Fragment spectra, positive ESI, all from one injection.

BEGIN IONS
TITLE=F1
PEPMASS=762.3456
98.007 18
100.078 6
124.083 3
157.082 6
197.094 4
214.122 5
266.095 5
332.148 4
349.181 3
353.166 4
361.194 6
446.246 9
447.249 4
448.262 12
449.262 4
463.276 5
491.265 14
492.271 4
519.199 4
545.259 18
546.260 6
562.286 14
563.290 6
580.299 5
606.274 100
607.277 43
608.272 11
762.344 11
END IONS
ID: Ion C39H52N7O5S2+, likely [M+H]+ of C39H51N7O5S2; structure open. Estimated probability 0.99. Elutes at 304 s.
Annotated peaks: m/z 98.007 C4H4NS+; m/z 100.078 C5H10NO+; m/z 157.082 C7H13N2S+; m/z 762.344 precursor
Chance of each structure for C39H51N7O5S2 [M+H]+: CC(C)c1nc(CNC(=O)NC(CCN2CCOCC2)C(=O)NC(CCC(Cc2ccccc2)NC(=O)OCc2cncs2)Cc2ccccc2)cs1 (in silico): 12%; CCc1nc(CN(C)C(=O)NC(CCN2CCOCC2)C(=O)NC(CCC(Cc2ccccc2)NC(=O)OCc2cncs2)Cc2ccccc2)cs1 (in silico): 7%; other: 81%

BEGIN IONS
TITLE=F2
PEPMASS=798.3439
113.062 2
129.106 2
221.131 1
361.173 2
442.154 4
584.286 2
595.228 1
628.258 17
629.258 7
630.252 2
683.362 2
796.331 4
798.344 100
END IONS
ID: [M+Na]+ of C40H53N7O5S2, probably Cobicistat, CC(C)c1nc(CN(C)C(=O)NC(CCN2CCOCC2)C(=O)NC(CCC(Cc2ccccc2)NC(=O)OCc2cncs2)Cc2ccccc2)cs1. Class: Carboxylic acids and derivatives. Estimated probability 0.87. Elutes at 320 s.
Annotated peaks: m/z 113.062 C6H9O2+; m/z 798.344 precursor
Chance of each structure for C40H53N7O5S2 [M+Na]+: Cobicistat, CC(C)c1nc(CN(C)C(=O)NC(CCN2CCOCC2)C(=O)NC(CCC(Cc2ccccc2)NC(=O)OCc2cncs2)Cc2ccccc2)cs1: 87%; other: 13%

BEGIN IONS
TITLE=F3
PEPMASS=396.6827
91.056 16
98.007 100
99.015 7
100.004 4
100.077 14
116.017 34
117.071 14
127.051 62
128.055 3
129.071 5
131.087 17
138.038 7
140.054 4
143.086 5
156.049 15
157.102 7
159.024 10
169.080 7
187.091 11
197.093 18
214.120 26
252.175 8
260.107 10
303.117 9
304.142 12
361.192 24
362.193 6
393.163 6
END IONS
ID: Low-mass fragments fit 131.087 C10H11+, 117.071 C9H9+, 91.056 C7H7+. Formula: undetermined. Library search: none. Elutes at 286 s.

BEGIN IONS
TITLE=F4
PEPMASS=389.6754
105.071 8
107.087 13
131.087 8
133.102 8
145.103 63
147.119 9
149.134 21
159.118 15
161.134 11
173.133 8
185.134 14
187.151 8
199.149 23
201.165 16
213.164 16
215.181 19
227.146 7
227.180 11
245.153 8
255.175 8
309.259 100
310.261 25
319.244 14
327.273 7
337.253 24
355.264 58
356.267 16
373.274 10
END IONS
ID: Low-mass fragments fit 161.134 C12H17+, 145.103 C11H13+, 131.087 C10H11+, 107.087 C8H11+, 105.071 C8H9+. Formula: undetermined. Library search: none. Elutes at 335 s.

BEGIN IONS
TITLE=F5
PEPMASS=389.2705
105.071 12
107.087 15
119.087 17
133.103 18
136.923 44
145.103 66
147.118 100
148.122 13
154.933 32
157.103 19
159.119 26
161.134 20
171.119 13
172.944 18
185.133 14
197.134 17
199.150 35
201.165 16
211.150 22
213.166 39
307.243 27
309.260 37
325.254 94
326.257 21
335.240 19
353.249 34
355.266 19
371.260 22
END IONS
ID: Tentative composition C24H37O4+. This scan alone may not settle the call. Estimated probability 0.87. Elutes at 341 s.
Annotated peaks: m/z 105.071 C8H9+; m/z 107.087 C8H11+; m/z 119.087 C9H11+; m/z 145.103 C11H13+; m/z 147.118 C11H15+; m/z 157.103 C12H13+; m/z 159.119 C12H15+; m/z 161.134 C12H17+; m/z 171.119 C13H15+; m/z 185.133 C14H17+; m/z 197.134 C15H17+; m/z 199.150 C15H19+; m/z 201.165 C15H21+; m/z 211.150 C16H19+; m/z 213.166 C16H21+; m/z 307.243 C23H31+ loss of CH6O4; m/z 309.260 C23H33+ loss of CH4O4; m/z 325.254 C23H33O+ loss of CH2O2 + H2O; m/z 335.240 C24H31O+ loss of 3 H2O; m/z 353.249 C24H33O2+ loss of 2 H2O; m/z 371.260 C24H35O3+ loss of H2O

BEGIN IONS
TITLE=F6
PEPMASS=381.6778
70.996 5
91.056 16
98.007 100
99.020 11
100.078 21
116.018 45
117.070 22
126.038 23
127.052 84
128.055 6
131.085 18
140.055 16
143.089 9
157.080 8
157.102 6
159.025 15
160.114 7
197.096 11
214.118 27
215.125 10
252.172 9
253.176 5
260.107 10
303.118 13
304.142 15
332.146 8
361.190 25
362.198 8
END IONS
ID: Low-mass fragments fit 160.114 C11H14N+, 157.102 C12H13+, 100.078 C5H10NO+, 91.056 C7H7+. Formula: undetermined. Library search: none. Elutes at 304 s.

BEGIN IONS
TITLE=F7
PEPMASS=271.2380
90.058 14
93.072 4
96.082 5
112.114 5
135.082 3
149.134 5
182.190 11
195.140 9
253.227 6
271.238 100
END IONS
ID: Tentative composition C15H31N2O2+. This scan alone may not settle the call. Elutes at 296 s.

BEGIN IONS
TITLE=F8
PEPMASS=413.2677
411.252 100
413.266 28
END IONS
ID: Tentative composition C24H38NaO4+. This scan alone may not settle the call. Elutes at 340 s.

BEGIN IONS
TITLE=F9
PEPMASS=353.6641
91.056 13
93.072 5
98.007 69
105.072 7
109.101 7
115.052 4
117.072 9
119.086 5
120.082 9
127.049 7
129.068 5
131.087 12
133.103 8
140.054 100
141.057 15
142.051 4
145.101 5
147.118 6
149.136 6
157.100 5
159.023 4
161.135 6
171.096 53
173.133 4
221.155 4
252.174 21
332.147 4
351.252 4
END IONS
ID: Low-mass fragments fit 131.087 C10H11+, 120.082 C8H10N+, 119.086 C9H11+, 91.056 C7H7+. Formula: undetermined. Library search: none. Elutes at 307 s.

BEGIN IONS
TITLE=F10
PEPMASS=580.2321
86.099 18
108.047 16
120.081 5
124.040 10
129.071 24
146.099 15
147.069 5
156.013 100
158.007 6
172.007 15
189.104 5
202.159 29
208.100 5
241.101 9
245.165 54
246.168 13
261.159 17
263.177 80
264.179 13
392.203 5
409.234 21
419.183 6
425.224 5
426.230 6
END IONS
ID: Tentative composition C27H38N3O9S+. Estimated probability 0.58. Elutes at 285 s.
Annotated peaks: m/z 108.047 C6H6NO+; m/z 120.081 C8H10N+; m/z 124.040 C6H6NO2+; m/z 129.071 C10H9+; m/z 146.099 C10H12N+; m/z 156.013 C6H6NO2S+; m/z 172.007 C6H6NO3S+; m/z 189.104 C11H13N2O+; m/z 245.165 C15H21N2O+; m/z 263.177 C15H23N2O2+

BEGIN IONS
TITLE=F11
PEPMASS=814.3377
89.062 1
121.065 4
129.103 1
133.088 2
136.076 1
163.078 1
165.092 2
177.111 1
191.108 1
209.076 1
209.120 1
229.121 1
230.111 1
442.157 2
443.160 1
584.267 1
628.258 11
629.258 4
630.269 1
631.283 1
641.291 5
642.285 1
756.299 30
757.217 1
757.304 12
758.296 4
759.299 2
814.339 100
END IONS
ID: [M+Na]+ of C40H53N7O6S2; best candidate, uncertain: CN(Cc1csc(C(C)(C)O)n1)C(=O)NC(CCN1CCOCC1)C(=O)NC(CCC(Cc1ccccc1)NC(=O)OCc1cncs1)Cc1ccccc1. Estimated probability 0.67. Elutes at 287 s.
Annotated peaks: m/z 121.065 C8H9O+; m/z 129.103 C6H13N2O+; m/z 814.339 precursor
Chance of each structure for C40H53N7O6S2 [M+Na]+: CN(Cc1csc(C(C)(C)O)n1)C(=O)NC(CCN1CCOCC1)C(=O)NC(CCC(Cc1ccccc1)NC(=O)OCc1cncs1)Cc1ccccc1: 67%; other: 33%

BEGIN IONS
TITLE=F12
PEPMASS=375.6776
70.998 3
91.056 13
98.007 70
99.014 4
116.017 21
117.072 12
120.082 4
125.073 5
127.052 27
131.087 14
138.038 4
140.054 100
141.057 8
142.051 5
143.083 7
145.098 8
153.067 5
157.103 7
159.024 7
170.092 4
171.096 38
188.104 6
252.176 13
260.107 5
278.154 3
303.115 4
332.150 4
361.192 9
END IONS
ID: Low-mass fragments fit 157.103 C12H13+, 131.087 C10H11+, 117.072 C9H9+. Formula: undetermined. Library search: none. Elutes at 309 s.

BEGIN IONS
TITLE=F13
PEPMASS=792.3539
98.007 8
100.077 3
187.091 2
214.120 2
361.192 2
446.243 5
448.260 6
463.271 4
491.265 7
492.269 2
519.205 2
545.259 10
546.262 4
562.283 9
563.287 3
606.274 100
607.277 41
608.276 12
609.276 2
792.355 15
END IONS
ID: [M+H]+ of C40H53N7O6S2; best candidate, uncertain: CN(Cc1csc(C(C)(C)O)n1)C(=O)NC(CCN1CCOCC1)C(=O)NC(CCC(Cc1ccccc1)NC(=O)OCc1cncs1)Cc1ccccc1. Class: Carboxylic acids and derivatives. Estimated probability 0.60. Elutes at 285 s.
Annotated peaks: m/z 98.007 C4H4NS+; m/z 792.355 precursor
Chance of each structure for C40H53N7O6S2 [M+H]+: CN(Cc1csc(C(C)(C)O)n1)C(=O)NC(CCN1CCOCC1)C(=O)NC(CCC(Cc1ccccc1)NC(=O)OCc1cncs1)Cc1ccccc1: 60%; CC(CO)c1nc(CN(C)C(=O)NC(CCN2CCOCC2)C(=O)NC(CCC(Cc2ccccc2)NC(=O)OCc2cncs2)Cc2ccccc2)cs1 (in silico): 4%; other: 36%

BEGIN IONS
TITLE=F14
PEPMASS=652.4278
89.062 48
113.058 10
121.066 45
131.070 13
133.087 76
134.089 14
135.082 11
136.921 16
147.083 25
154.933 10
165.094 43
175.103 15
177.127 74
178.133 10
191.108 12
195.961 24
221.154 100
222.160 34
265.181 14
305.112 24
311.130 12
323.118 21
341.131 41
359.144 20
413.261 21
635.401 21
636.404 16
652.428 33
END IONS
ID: Tentative composition C32H62NO12+. Estimated probability 0.78. Elutes at 337 s.
Annotated peaks: m/z 89.062 C4H9O2+; m/z 121.066 C8H9O+; m/z 131.070 C6H11O3+; m/z 135.082 C9H11O+; m/z 165.094 C10H13O2+; m/z 177.127 C12H17O+; m/z 191.108 C12H15O2+; m/z 221.154 C14H21O2+; m/z 265.181 C16H25O3+; m/z 305.112 C9H21O11+; m/z 311.130 C19H19O4+; m/z 635.401 C32H59O12+ loss of NH3; m/z 636.404 C31H58NO12+ loss of CH4; m/z 652.428 precursor

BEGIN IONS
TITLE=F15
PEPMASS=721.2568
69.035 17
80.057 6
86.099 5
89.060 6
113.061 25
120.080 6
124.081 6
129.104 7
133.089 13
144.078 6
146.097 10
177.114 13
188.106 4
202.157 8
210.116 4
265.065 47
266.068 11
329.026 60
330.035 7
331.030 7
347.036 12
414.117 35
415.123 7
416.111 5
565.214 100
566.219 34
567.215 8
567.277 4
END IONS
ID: Low-mass fragments fit 129.104 C6H13N2O+, 89.060 C4H9O2+, 69.035 C4H5O+. Formula: undetermined. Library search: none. Elutes at 292 s.

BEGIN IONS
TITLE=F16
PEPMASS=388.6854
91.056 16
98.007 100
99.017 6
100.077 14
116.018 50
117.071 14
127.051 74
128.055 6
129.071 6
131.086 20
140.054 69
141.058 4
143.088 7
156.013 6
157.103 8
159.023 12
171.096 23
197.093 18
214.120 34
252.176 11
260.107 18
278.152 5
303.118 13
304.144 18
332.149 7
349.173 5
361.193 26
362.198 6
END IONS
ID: Low-mass fragments fit 157.103 C12H13+, 129.071 C10H9+, 117.071 C9H9+. Formula: undetermined. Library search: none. Elutes at 315 s.

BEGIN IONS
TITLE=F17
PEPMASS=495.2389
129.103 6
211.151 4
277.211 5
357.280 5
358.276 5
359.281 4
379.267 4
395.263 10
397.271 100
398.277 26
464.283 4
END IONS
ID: [M+Na]+ of C24H40O7S; probably Ursodeoxycholic acid 3-sulfate, CC(CCC(=O)O)C1CCC2C3C(O)CC4CC(OS(=O)(=O)O)CCC4(C)C3CCC12C or a near isomer. Estimated probability 0.77. Elutes at 296 s.
Annotated peaks: m/z 357.280 C22H38NaO2+; m/z 359.281 C20H39O5+; m/z 397.271 C24H38NaO3+ loss of H2O4S
Chance of each structure for C24H40O7S [M+Na]+: CC(CCC(=O)O)C1CCC2C3CCC4CC(OS(=O)(=O)O)CCC4(C)C3CC(O)C12C: 10%; deoxycholic acid 12-sulfate, CC(CCC(=O)O)C1CCC2C3CCC4CC(O)CCC4(C)C3CC(OS(=O)(=O)O)C12C: 5%; Ursodeoxycholic acid 3-sulfate, CC(CCC(=O)O)C1CCC2C3C(O)CC4CC(OS(=O)(=O)O)CCC4(C)C3CCC12C: 4%; other: 81%

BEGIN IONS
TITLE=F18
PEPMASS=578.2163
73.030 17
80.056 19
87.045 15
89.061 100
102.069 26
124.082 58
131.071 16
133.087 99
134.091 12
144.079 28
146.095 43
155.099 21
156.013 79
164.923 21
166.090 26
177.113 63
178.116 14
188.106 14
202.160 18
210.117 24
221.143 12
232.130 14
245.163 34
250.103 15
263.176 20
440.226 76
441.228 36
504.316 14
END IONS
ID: Low-mass fragments fit 89.061 C4H9O2+, 87.045 C4H7O2+, 73.030 C3H5O2+. Formula: undetermined. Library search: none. Elutes at 299 s.

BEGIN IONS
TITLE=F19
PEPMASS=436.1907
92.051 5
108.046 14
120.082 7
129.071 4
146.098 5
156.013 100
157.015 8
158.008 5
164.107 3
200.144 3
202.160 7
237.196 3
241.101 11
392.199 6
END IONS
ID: [M+H]+ of C21H29N3O5S, probably CC(C)CN(CC(O)C(Cc1ccccc1)NC(=O)O)S(=O)(=O)c1ccc(N)cc1. Estimated probability 0.74. Elutes at 309 s.
Annotated peaks: m/z 92.051 C6H6N+ from *c1ccc(N)cc1; m/z 108.046 C6H6NO+; m/z 120.082 C8H10N+; m/z 146.098 C10H12N+; m/z 156.013 C6H6NO2S+ from *S(=O)(=O)c1ccc(N)cc1; m/z 202.160 C14H20N+; m/z 392.199 C20H30N3O3S+ loss of CO2
Chance of each structure for C21H29N3O5S [M+H]+: CC(C)CN(CC(O)C(Cc1ccccc1)NC(=O)O)S(=O)(=O)c1ccc(N)cc1: 74%; other: 26%

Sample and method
Sample origin: Homo sapiens
Acquired on: maXis
Preparation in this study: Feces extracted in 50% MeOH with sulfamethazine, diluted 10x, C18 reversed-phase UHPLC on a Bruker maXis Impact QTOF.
Extract: 50% methanol
Material: feces
Clinical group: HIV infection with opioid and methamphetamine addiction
Treatment: with buffer
Method: C18 RP-UHPLC, Bruker maXis Impact
Data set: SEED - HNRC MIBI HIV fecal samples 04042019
